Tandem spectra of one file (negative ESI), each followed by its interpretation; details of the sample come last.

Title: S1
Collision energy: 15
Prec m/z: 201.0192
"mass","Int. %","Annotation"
"85.9165","18",""
"101.9319","15",""
"109.0661","40",""
"117.0342","74","C8H5O-"
"145.0237","14",""
"146.0325","19",""
"173.0241","48",""
"201.0192","100","C11H5O4- (precursor)"
Call: [M-H]- of C11H6O4; a weak lead is Bergaptol, O=c1ccc2c(O)c3ccoc3cc2o1 or something close to it. Observed at 360 s.
Structure candidates for C11H6O4 [M-H]-, most likely first: Bergaptol, O=c1ccc2c(O)c3ccoc3cc2o1 0.45; Isobergaptol, O=c1ccc2c(O)cc3occc3c2o1 0.06; Xanthotoxol, O=c1ccc2cc3ccoc3c(O)c2o1 0.05; Heratomol, O=c1ccc2cc(O)c3occc3c2o1 0.04; none of these 0.40

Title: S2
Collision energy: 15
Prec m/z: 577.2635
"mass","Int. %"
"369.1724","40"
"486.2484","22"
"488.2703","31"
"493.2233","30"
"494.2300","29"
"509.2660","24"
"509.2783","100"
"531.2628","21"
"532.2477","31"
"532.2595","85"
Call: Unassigned. Observed at 434 s.

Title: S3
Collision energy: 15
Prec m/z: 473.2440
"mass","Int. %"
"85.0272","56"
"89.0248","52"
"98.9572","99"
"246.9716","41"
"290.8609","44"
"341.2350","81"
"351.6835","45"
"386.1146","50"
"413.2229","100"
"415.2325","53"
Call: Neutral losses: C2H4O2 to 413.2229. Observed at 439 s.

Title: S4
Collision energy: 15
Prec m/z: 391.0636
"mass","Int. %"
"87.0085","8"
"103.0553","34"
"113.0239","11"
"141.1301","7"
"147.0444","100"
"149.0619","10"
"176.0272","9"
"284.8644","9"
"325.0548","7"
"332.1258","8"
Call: Formula candidates: C14H19N2O7S2-, score 0.11. Observed at 235 s.

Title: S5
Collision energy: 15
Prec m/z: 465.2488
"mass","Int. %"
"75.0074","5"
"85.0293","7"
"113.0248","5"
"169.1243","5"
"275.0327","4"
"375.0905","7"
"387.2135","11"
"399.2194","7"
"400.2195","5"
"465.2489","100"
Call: Ion formula probably C25H37O8-. Observed at 450 s.

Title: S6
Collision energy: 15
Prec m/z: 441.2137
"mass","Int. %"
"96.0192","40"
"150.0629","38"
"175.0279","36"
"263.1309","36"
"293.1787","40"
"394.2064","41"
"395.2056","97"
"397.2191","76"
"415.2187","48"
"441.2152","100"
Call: Ion formula probably C22H33O9-. Another ion of the same compound would help confirm this. Observed at 451 s.

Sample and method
Acquired on: Waters SYNAPT G2-S
